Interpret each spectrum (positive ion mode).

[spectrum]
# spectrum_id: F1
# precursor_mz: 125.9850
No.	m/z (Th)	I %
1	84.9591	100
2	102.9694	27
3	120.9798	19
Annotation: Probably not a sample metabolite as such: calcium adduct ion, CaC3H4NO2+. (p = 0.65). It comes off at 183 s.

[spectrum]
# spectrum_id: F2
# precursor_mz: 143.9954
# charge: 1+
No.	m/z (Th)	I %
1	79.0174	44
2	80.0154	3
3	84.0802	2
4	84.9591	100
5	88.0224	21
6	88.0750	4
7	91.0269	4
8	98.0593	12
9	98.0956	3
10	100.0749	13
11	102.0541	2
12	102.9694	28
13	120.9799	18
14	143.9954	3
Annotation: Probably not a sample metabolite as such: calcium adduct ion, CaC3H6NO3+. (p = 0.58). It comes off at 192 s.

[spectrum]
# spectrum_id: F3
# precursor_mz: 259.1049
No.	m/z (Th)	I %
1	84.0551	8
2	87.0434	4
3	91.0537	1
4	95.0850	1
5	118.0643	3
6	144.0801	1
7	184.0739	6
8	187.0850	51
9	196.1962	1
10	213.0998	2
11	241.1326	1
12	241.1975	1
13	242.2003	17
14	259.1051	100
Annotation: Best ion formula, uncertain: C14H15N2O3+. (p = 0.77). It comes off at 193 s.
Peaks:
- 87.0434: C4H7O2+
- 118.0643: C8H8N+
- 184.0739: C12H10NO+ (loss of C2H5NO2)
- 187.0850: C11H11N2O+ (loss of C3H4O2)
- 259.1051: C14H15N2O3+ precursor

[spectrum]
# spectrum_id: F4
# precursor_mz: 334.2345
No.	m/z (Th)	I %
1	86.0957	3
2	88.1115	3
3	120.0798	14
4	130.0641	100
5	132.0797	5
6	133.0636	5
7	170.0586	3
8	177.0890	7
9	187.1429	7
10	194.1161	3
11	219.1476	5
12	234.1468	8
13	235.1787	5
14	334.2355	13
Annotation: Best ion formula, uncertain: C20H32NO3+. (p = 0.69). It comes off at 176 s.
Peaks:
- 120.0798: C8H10N+
- 130.0641: C9H8N+
- 132.0797: C9H10N+
- 133.0636: C9H9O+
- 177.0890: C11H13O2+
- 234.1468: C14H20NO2+
- 334.2355: C20H32NO3+ precursor

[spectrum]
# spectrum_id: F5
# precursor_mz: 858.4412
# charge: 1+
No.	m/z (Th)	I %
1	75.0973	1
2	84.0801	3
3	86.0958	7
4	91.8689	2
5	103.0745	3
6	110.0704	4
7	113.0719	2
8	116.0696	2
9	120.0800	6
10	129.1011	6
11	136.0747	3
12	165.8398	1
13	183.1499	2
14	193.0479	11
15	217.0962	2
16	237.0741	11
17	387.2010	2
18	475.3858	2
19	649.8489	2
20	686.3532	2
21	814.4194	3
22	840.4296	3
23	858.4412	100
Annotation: Precursor loses H2O to 840.4296. Small ions: 136.0747 C8H10NO+, 129.1011 C6H13N2O+, 120.0800 C8H10N+, 116.0696 C5H10NO2+, 110.0704 C5H8N3+, 103.0745 C5H11O2+, 86.0958 C5H12N+, 84.0801 C5H10N+. Possible markers: 136.0747 (tyrosine immonium), 120.0800 (phenylalanine immonium), 110.0704 (histidine immonium). It comes off at 201 s.

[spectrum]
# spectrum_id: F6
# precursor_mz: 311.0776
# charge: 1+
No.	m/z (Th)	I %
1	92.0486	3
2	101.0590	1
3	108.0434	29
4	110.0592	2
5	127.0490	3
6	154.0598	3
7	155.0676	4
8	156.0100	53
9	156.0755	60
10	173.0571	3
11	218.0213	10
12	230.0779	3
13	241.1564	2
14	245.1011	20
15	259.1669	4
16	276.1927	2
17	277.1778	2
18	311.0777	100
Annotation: [M+H]+ of C12H14N4O4S, probably Sulfadimethoxine, COc1cc(NS(=O)(=O)c2ccc(N)cc2)nc(OC)n1. Likely class: Benzene and substituted derivatives. (p = 0.78). It comes off at 178 s.
Ranked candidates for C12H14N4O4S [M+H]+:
- 0.78 Sulfadimethoxine, COc1cc(NS(=O)(=O)c2ccc(N)cc2)nc(OC)n1
- 0.09 sulphamoprine, COc1cc(OC)nc(NS(=O)(=O)c2ccc(N)cc2)n1
- 0.05 Sulfadoxine, COc1ncnc(NS(=O)(=O)c2ccc(N)cc2)c1OC
- 0.08 not listed
Peaks:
- 92.0486: C6H6N+ from *c1ccc(N)cc1
- 108.0434: C6H6NO+
- 127.0490: C5H7N2O2+
- 154.0598: C6H8N3O2+ from *Nc1cc(OC)nc(OC)n1
- 156.0100: C6H6NO2S+ from *S(=O)(=O)c1ccc(N)cc1
- 156.0755: C6H10N3O2+ from *Nc1cc(OC)nc(OC)n1
- 218.0213: C6H8N3O4S+ from *S(=O)(=O)Nc1cc(OC)nc(OC)n1
- 245.1011: C12H13N4O2+ (loss of H2O2S)
- 311.0777: C12H15N4O4S+ precursor

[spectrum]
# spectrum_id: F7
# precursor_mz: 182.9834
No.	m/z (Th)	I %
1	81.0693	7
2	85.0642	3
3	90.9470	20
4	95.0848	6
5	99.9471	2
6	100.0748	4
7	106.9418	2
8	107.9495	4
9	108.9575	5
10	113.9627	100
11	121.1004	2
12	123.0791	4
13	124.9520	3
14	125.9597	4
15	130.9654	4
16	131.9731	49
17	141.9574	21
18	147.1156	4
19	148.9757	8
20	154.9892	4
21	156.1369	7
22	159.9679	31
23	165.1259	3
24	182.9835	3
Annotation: Reads as inorganic or metal-containing ion. (p = 0.80). It comes off at 178 s.

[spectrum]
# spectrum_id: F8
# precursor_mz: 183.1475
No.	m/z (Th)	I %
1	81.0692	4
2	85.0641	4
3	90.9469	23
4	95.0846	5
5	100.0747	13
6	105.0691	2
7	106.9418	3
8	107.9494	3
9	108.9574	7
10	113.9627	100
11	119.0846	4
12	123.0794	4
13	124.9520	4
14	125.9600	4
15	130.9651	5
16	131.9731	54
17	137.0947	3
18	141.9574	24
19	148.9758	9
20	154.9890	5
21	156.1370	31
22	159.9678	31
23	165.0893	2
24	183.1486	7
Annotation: Best ion formula, uncertain: C10H19N2O+. This scan alone may not settle the call. Some main peaks are unassigned, so the spectrum may be mixed. It comes off at 167 s.

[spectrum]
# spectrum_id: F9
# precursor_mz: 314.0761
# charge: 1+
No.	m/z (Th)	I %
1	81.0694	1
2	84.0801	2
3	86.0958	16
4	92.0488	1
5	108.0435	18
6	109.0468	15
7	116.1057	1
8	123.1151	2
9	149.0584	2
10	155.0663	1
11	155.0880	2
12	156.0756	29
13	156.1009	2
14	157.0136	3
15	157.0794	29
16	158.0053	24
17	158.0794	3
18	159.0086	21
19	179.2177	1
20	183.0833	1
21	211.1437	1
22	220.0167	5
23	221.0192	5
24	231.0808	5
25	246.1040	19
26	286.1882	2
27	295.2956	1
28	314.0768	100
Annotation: Small ions: 158.0794 C7H12NO3+, 156.1009 C8H14NO2+, 156.0756 C6H10N3O2+, 108.0435 C6H6NO+, 86.0958 C5H12N+, 84.0801 C5H10N+. Possible markers: 86.0958 (leucine or isoleucine immonium). It comes off at 173 s.

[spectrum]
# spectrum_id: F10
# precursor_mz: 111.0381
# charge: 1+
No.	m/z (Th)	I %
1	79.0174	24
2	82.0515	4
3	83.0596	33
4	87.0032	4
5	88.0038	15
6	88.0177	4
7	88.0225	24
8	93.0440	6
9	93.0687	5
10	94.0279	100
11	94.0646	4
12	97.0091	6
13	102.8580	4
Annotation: Not annotated. It comes off at 204 s.

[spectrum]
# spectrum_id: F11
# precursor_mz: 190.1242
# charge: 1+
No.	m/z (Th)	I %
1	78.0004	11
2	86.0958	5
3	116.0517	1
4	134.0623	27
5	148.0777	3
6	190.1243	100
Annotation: Ion C9H20NOS+, likely [M+H]+ of C9H19NOS; structure open. (p = 0.87). It comes off at 193 s.
Peaks:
- 78.0004: CH4NOS+
- 86.0958: C5H12N+
- 134.0623: C5H12NOS+ (loss of C4H8)
- 148.0777: C6H14NOS+ (loss of C3H6)
- 190.1243: C9H20NOS+ precursor

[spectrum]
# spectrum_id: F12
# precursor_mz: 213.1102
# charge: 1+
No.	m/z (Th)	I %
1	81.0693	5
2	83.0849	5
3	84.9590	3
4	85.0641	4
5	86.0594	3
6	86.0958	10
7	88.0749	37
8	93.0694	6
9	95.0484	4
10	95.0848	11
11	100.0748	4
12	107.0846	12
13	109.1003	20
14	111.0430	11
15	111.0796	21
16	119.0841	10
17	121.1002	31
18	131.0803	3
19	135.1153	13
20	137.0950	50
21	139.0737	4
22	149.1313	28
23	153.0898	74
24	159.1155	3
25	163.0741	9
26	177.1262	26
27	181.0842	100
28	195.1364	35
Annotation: Ion C11H17O4+, likely [M+H]+ of C11H16O4; structure open. (p = 0.86). It comes off at 188 s.
Peaks:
- 81.0693: C6H9+
- 83.0849: C6H11+
- 93.0694: C7H9+
- 95.0484: C6H7O+
- 95.0848: C7H11+
- 107.0846: C8H11+
- 109.1003: C8H13+
- 111.0430: C6H7O2+
- 111.0796: C7H11O+
- 119.0841: C9H11+ (loss of C2H6O4)
- 121.1002: C9H13+ (loss of C2H4O4)
- 135.1153: C10H15+ (loss of CH2O4)
- 137.0950: C9H13O+ (loss of C2H4O3)
- 153.0898: C9H13O2+ (loss of C2H4O2)
- 163.0741: C10H11O2+ (loss of CH6O2)
- 181.0842: C10H13O3+ (loss of CH4O)

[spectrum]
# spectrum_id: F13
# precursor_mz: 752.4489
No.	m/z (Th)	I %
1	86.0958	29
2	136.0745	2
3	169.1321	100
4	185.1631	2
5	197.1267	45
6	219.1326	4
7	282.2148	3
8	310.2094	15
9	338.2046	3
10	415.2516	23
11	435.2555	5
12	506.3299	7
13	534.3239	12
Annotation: Small ions: 169.1321 C9H17N2O+, 86.0958 C5H12N+. Possible markers: 86.0958 (leucine or isoleucine immonium). It comes off at 185 s.

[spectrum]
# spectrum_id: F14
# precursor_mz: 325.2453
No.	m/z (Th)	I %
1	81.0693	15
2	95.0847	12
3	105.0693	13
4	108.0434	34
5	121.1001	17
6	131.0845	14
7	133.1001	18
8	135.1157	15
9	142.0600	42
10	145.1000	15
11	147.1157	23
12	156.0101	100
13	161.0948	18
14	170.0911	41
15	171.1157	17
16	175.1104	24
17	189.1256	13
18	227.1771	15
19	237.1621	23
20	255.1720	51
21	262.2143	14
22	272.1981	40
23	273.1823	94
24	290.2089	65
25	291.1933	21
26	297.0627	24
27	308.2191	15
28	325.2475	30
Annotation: Precursor loses NH3 to 308.2191, H2O + NH3 to 290.2089. Small ions: 121.1001 C9H13+, 108.0434 C6H6NO+, 105.0693 C8H9+, 95.0847 C7H11+, 81.0693 C6H9+. It comes off at 195 s.

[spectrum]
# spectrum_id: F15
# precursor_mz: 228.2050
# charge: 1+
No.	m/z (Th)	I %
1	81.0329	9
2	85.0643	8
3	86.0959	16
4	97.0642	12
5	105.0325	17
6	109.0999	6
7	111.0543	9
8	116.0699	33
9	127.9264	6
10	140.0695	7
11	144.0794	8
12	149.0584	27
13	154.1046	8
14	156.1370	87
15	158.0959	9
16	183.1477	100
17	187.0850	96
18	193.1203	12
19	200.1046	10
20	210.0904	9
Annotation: Ion C12H26N3O+, likely [M+H]+ of C12H25N3O; structure open. This scan alone may not settle the call. (p = 0.77). It comes off at 164 s.
Peaks:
- 81.0329: C5H5O+
- 85.0643: C5H9O+
- 86.0959: C5H12N+
- 97.0642: C6H9O+
- 105.0325: C7H5O+
- 109.0999: C8H13+
- 111.0543: C5H7N2O+
- 156.1370: C9H18NO+ (loss of C3H8N2)
- 183.1477: C10H19N2O+ (loss of C2H7N)

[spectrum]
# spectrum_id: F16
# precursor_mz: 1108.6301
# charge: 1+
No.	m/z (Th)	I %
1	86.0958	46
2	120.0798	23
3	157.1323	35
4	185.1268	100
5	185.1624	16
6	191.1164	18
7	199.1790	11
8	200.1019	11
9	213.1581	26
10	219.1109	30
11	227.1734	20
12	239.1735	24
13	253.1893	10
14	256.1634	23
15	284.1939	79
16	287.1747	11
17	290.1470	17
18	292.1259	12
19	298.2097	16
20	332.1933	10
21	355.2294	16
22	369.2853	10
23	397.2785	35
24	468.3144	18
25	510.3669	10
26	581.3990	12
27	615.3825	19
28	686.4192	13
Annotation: Small ions: 157.1323 C8H17N2O+, 120.0798 C8H10N+, 86.0958 C5H12N+. Possible markers: 120.0798 (phenylalanine immonium), 86.0958 (leucine or isoleucine immonium). It comes off at 194 s.

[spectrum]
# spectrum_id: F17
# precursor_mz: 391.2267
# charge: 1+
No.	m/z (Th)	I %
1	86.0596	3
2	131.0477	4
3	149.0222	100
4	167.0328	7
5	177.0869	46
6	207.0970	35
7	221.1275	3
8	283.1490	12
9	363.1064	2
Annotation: [M+H]+ of C15H30N6O6, probably Hexa(methoxymethyl)melamine, COCN(COC)c1nc(N(COC)COC)nc(N(COC)COC)n1. Likely class: Organonitrogen compounds. (p = 0.78). It comes off at 199 s.
Ranked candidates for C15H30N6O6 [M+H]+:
- 0.78 Hexa(methoxymethyl)melamine, COCN(COC)c1nc(N(COC)COC)nc(N(COC)COC)n1
- 0.22 not listed
Peaks:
- 149.0222: C8H5O3+
- 177.0869: C7H9N6+
- 207.0970: C8H11N6O+

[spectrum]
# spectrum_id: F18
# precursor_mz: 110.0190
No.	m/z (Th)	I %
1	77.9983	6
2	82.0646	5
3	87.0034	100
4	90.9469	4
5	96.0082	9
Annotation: Probably not a sample metabolite as such: magnesium adduct ion, MgC2H4N3O+. This scan alone may not settle the call. (p = 0.90). It comes off at 184 s.

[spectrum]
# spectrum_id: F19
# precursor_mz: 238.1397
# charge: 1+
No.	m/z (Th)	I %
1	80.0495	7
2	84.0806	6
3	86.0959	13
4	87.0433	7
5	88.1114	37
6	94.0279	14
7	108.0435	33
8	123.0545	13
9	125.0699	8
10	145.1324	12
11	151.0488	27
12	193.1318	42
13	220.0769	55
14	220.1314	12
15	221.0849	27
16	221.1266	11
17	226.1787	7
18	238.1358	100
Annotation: Composition C11H21NNaO3+; not identified further. This ion alone may not settle the call. It comes off at 168 s.

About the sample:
Source: Homo sapiens
MS platform: Q Exactive
Preparation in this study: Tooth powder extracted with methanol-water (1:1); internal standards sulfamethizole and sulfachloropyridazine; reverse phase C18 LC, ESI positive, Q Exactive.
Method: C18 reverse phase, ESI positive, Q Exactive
Clinical group: no disease reported
Material: tooth powder
Extract: methanol-water (1:1)
Project: phase2 1000 teeth
Keywords: Teeth, Stains
